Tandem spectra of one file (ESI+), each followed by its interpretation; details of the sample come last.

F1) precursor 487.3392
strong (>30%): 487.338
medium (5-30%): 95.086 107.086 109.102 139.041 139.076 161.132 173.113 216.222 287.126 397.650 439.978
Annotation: Ion formula probably C28H48NaO5+. A better scan would help confirm this. Eluted at 343 s.

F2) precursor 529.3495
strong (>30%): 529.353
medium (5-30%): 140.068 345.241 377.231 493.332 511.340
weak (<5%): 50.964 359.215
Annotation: The ion is C30H50NaO6+. A better scan would help confirm this. Eluted at 322 s.

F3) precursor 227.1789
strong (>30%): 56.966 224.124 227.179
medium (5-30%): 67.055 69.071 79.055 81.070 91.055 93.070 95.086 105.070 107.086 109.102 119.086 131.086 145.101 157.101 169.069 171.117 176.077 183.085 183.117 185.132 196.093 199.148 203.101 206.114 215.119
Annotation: Ion formula probably C17H23+. Eluted at 325 s.
Peaks: 67.055 C5H7+ | 69.071 C5H9+ | 79.055 C6H7+ | 81.070 C6H9+ | 91.055 C7H7+ | 93.070 C7H9+ | 95.086 C7H11+ | 105.070 C8H9+ | 107.086 C8H11+ | 109.102 C8H13+ | 119.086 C9H11+ | 131.086 C10H11+ (loss of C7H12) | 145.101 C11H13+ (loss of C6H10) | 157.101 C12H13+ (loss of C5H10) | 171.117 C13H15+ (loss of C4H8) | 183.117 C14H15+ (loss of C3H8) | 185.132 C14H17+ (loss of C3H6) | 199.148 C15H19+ (loss of C2H4) | 227.179 precursor

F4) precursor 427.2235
strong (>30%): 149.096 427.220
medium (5-30%): 57.071 62.061 67.055 69.070 81.070 83.086 95.086 97.102 107.086 109.101 121.101 123.117 133.101 145.101 159.116 175.111 187.148 189.127 203.143 285.243 286.245
weak (<5%): 55.055 93.070 135.117 409.207 409.265
Annotation: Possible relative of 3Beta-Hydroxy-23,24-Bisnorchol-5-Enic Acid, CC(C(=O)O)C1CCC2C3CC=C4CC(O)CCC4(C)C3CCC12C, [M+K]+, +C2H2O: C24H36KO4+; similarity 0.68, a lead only. Candidate ion formulas, none certain: C22H36O6P+ 0.46; C19H36N2NaO5S+ 0.13. Fragments with one fitting formula: 159.116 C12H15+, 149.096 C10H13O+, 145.101 C11H13+, 123.117 C9H15+, 121.101 C9H13+, 109.101 C8H13+, 107.086 C8H11+, 97.102 C7H13+, 95.086 C7H11+, 83.086 C6H11+, 81.070 C6H9+, 69.070 C5H9+, 57.071 C4H9+. Eluted at 333 s.

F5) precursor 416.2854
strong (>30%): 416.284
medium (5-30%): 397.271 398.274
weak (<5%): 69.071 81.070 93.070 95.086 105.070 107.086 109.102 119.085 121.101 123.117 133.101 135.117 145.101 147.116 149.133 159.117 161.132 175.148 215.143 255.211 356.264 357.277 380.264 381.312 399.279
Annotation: Precursor loses C2H4O2 to 356.264. Fragments with one fitting formula: 161.132 C12H17+, 159.117 C12H15+, 149.133 C11H17+, 147.116 C11H15+, 145.101 C11H13+, 135.117 C10H15+, 133.101 C10H13+, 123.117 C9H15+, 121.101 C9H13+, 119.085 C9H11+, 109.102 C8H13+, 107.086 C8H11+, 105.070 C8H9+, 95.086 C7H11+, 93.070 C7H9+, 81.070 C6H9+, 69.071 C5H9+. Eluted at 320 s.

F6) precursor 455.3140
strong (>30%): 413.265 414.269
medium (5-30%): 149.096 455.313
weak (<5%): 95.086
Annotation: Ion formula probably C27H44NaO4+. A better scan would help confirm this. Eluted at 328 s.
Possible structures for C27H44O4 [M+Na]+ (probability): Calcitetrol, C=C1C(=CC=C2CCCC3(C)C2CCC3C(C)CCC(O)C(C)(C)O)CC(O)CC1O 0.10 | other 0.90
Peaks: 95.086 C7H11+ | 149.096 C10H13O+ | 413.265 C24H38NaO4+ (loss of C3H6) | 455.313 precursor

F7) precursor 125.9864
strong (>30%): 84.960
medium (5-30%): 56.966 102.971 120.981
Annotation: Probably not a sample metabolite as such: calcium adduct ion, CaC3H4NO2+. Eluted at 339 s.

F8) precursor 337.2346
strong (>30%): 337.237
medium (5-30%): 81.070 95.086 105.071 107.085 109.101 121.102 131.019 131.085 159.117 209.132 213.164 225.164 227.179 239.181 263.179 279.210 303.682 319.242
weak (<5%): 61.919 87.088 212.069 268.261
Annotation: Ion formula probably C18H34NaO4+. The call may need more than this one scan. Eluted at 338 s.

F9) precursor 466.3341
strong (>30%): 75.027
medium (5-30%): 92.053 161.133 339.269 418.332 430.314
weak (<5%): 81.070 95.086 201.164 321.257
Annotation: [M+H]+ of C27H47NO3S; a weak lead is CSCCNC(=O)CCC(C)C1CCC2C3CCC4CC(O)CCC4(C)C3CC(O)C12C or something close to it. Likely class: Steroids and steroid derivatives. Eluted at 319 s.
Possible structures for C27H47NO3S [M+H]+ (probability): CSCCNC(=O)CCC(C)C1CCC2C3CCC4CC(O)CCC4(C)C3CC(O)C12C 0.31 | CSCCNC(=O)CCC(C)C1CCC2C3C(O)CC4CC(O)CCC4(C)C3CCC12C 0.19 | other 0.50
Peaks: 75.027 C3H7S+ | 81.070 C6H9+ | 92.053 C3H10NS+ | 95.086 C7H11+ | 161.133 C12H17+ | 201.164 C15H21+ | 321.257 C24H33+ | 339.269 C24H35O+ | 418.332 C26H44NO3+ (loss of CH4S) | 430.314 C27H44NOS+ (loss of 2 H2O)

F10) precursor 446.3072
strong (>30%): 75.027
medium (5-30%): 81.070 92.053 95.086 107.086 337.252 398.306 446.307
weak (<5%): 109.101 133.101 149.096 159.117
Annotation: Ion formula probably C27H44NO2S+. Eluted at 327 s.
Possible structures (probability): CSCCNC(=O)CCC(C)C1CCC2C3C(O)C(O)C4CC(O)CCC4(C)C3CCC12C as [M+H-2H2O]+ 0.17 | CSCCNC(=O)CCC(C)C1CCC2C3C(O)CC4CC(=O)CCC4(C)C3CCC12C as [M+H-H2O]+ (in silico) 0.06 | other 0.77
Peaks: 75.027 C3H7S+ | 81.070 C6H9+ | 92.053 C3H10NS+ | 95.086 C7H11+ | 107.086 C8H11+ | 109.101 C8H13+ | 133.101 C10H13+ | 149.096 C10H13O+ | 159.117 C12H15+ | 337.252 C24H33O+ | 398.306 C26H40NO2+ (loss of CH4S) | 446.307 precursor

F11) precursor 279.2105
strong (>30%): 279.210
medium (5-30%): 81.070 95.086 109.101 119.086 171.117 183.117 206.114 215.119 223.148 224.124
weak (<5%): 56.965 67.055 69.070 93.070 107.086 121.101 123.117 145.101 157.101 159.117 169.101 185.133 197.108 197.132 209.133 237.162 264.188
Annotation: Ion formula probably C21H27+. Possibly formed in the source. Eluted at 319 s.
Peaks: 67.055 C5H7+ | 69.070 C5H9+ | 81.070 C6H9+ | 93.070 C7H9+ | 95.086 C7H11+ | 107.086 C8H11+ | 109.101 C8H13+ | 119.086 C9H11+ | 121.101 C9H13+ | 123.117 C9H15+ | 145.101 C11H13+ | 157.101 C12H13+ | 159.117 C12H15+ | 169.101 C13H13+ | 171.117 C13H15+ | 183.117 C14H15+ (loss of C7H12) | 185.133 C14H17+ (loss of C7H10) | 197.132 C15H17+ (loss of C6H10) | 209.133 C16H17+ (loss of C5H10) | 223.148 C17H19+ (loss of C4H8) | 264.188 C20H24+• | 279.210 precursor

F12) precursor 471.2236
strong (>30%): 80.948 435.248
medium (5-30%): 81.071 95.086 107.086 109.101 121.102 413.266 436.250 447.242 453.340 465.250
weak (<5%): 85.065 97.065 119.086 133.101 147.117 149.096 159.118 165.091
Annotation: Precursor loses HCl to 435.248. Fragments with one fitting formula: 121.102 C9H13+, 109.101 C8H13+, 107.086 C8H11+, 95.086 C7H11+, 81.071 C6H9+. Eluted at 326 s.

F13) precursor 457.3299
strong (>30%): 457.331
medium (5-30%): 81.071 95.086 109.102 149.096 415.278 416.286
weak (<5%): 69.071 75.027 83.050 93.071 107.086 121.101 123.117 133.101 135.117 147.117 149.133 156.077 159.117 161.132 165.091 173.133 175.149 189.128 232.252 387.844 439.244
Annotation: Ion formula probably C29H45O4+. A better scan would help confirm this. Eluted at 318 s.
Peaks: 69.071 C5H9+ | 81.071 C6H9+ | 83.050 C5H7O+ | 93.071 C7H9+ | 95.086 C7H11+ | 107.086 C8H11+ | 109.102 C8H13+ | 121.101 C9H13+ | 123.117 C9H15+ | 133.101 C10H13+ | 135.117 C10H15+ | 147.117 C11H15+ | 149.096 C10H13O+ | 149.133 C11H17+ | 159.117 C12H15+ | 161.132 C12H17+ | 165.091 C10H13O2+ | 173.133 C13H17+ | 175.149 C13H19+ | 189.128 C13H17O+ | 457.331 precursor

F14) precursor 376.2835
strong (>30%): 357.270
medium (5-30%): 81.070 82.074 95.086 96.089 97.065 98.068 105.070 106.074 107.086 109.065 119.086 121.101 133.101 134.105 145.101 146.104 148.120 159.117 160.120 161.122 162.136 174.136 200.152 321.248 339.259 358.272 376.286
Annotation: Ion formula probably C23H38NO3+. Eluted at 318 s.

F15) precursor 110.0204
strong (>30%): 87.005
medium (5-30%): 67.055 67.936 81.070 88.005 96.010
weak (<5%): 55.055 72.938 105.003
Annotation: Probably not a sample metabolite as such: magnesium adduct ion, MgC2H4N3O+. A better scan would help confirm this. Eluted at 337 s.

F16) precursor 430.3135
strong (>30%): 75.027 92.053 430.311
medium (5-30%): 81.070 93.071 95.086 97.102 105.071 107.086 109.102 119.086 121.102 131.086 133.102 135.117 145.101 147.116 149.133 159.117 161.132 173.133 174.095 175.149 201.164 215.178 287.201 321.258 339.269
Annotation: Ion formula probably C27H44NOS+. A better scan would help confirm this. Eluted at 320 s.
Peaks: 75.027 C3H7S+ | 81.070 C6H9+ | 92.053 C3H10NS+ | 93.071 C7H9+ | 95.086 C7H11+ | 97.102 C7H13+ | 105.071 C8H9+ | 107.086 C8H11+ | 109.102 C8H13+ | 119.086 C9H11+ | 121.102 C9H13+ | 131.086 C10H11+ | 133.102 C10H13+ | 135.117 C10H15+ | 145.101 C11H13+ | 147.116 C11H15+ | 149.133 C11H17+ | 159.117 C12H15+ | 161.132 C12H17+ | 173.133 C13H17+ | 174.095 C8H16NOS+ | 175.149 C13H19+ | 201.164 C15H21+ | 321.258 C24H33+ | 339.269 C24H35O+ (loss of C3H9NS) | 430.311 precursor

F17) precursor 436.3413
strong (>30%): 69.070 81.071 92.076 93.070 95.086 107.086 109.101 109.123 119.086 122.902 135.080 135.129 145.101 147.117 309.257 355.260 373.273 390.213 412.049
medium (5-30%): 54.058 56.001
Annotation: Likely formula C26H42O4 ([M+NH4]+, ion C26H46NO4+). Eluted at 325 s.
Possible structures for C26H42O4 [M+NH4]+ (probability): Maxacalcitol, C=C1C(=CC=C2CCCC3(C)C2CCC3C(C)OCCC(C)(C)O)CC(O)CC1O 0.33 | C=C1C(=CC=C2CCCC3(C)C2CCC3C(C)COCC(C)(C)O)CC(O)CC1O 0.05 | other 0.62
Peaks: 69.070 C5H9+ | 81.071 C6H9+ | 93.070 C7H9+ | 95.086 C7H11+ | 107.086 C8H11+ | 109.101 C8H13+ | 119.086 C9H11+ | 135.080 C9H11O+ | 145.101 C11H13+ | 147.117 C11H15+ | 309.257 C23H33+ | 373.273 C24H37O3+ (loss of C2H9NO)

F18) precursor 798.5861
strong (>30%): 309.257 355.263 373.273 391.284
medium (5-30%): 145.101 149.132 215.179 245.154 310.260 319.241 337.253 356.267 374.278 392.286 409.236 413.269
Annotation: Ion formula probably C48H80NO8+. This ion alone may not settle the call. Eluted at 325 s.
Peaks: 145.101 C11H13+ | 149.132 C11H17+ | 215.179 C16H23+ | 245.154 C16H21O2+ | 309.257 C23H33+ | 337.253 C24H33O+ | 355.263 C24H35O2+ | 373.273 C24H37O3+ | 391.284 C24H39O4+ | 413.269 C26H37O4+

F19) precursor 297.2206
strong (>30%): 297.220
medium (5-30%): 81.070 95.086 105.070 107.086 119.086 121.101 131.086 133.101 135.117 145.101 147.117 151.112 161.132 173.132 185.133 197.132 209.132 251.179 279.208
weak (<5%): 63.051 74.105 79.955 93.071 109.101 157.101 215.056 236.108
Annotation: Ion formula probably C21H29O+. Eluted at 326 s.
Peaks: 81.070 C6H9+ | 93.071 C7H9+ | 95.086 C7H11+ | 105.070 C8H9+ | 107.086 C8H11+ | 109.101 C8H13+ | 119.086 C9H11+ | 121.101 C9H13+ | 131.086 C10H11+ | 133.101 C10H13+ | 135.117 C10H15+ | 145.101 C11H13+ | 147.117 C11H15+ | 151.112 C10H15O+ | 157.101 C12H13+ | 161.132 C12H17+ | 173.132 C13H17+ | 185.133 C14H17+ | 197.132 C15H17+ | 209.132 C16H17+ (loss of C5H12O) | 297.220 precursor

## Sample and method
Species: Rattus norvegicus
Acquired on: Q Exactive
Strain: Sprague Dawley
Method: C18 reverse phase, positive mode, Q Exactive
Extract: methanol-water methanol-water (1:1)
Treatment: prebiotic diet (GOS and polydextrose)
Time: time point 3
Sleep: ad libitum
Latitude and longitude as deposited: 42.06 N, 87.67 W
Material: feces
Study: ONR Primary - Stool and Plasma
